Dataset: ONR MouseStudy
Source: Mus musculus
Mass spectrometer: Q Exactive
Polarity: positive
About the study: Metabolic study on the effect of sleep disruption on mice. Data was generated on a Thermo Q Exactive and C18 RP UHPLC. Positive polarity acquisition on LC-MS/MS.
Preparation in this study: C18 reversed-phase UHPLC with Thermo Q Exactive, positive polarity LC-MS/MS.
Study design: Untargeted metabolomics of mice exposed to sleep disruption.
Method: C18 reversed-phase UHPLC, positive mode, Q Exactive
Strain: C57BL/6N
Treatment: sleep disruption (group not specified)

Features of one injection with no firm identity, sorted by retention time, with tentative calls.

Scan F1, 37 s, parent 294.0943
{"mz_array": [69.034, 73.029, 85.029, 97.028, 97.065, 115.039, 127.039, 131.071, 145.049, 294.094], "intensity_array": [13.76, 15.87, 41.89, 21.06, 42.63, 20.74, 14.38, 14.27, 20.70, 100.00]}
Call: Tentative composition C12H17NNaO6+. This ion alone may not settle the call. (p = 0.77).
Assigned peaks: 69.034 C4H5O+; 73.029 C3H5O2+; 85.029 C4H5O2+; 97.028 C5H5O2+; 97.065 C6H9O+; 115.039 C5H7O3+; 127.039 C6H7O3+; 131.071 C6H11O3+; 145.049 C6H9O4+; 294.094 C12H17NNaO6+ (precursor)

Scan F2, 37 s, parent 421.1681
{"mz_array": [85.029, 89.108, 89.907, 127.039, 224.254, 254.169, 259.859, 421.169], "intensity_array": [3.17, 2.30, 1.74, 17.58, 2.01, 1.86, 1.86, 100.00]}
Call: Fragments with one fitting formula: 89.108 C4H13N2+, 85.029 C4H5O2+.

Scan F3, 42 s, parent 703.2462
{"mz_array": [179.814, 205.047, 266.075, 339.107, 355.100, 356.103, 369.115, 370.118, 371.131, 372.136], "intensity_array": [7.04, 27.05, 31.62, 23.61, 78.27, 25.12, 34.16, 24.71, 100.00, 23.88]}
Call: Candidate ion formulas, none certain: C35H40N2NaO12+ 0.17.
